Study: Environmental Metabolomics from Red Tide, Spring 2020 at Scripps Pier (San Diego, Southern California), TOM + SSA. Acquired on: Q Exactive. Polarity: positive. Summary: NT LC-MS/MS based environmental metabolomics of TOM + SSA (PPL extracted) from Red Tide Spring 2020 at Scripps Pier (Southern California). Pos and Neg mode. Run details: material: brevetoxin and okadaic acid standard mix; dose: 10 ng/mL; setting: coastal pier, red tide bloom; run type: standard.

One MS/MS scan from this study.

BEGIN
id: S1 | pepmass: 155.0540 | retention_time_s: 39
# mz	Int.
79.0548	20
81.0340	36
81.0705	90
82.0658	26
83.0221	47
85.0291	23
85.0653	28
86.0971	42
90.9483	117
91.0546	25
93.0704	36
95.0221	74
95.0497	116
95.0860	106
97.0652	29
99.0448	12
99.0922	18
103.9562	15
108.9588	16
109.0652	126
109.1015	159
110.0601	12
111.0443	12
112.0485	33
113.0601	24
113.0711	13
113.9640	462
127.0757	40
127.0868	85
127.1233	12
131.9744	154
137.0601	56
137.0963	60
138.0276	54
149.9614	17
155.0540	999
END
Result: The ion is C3H8N4NaO2+.
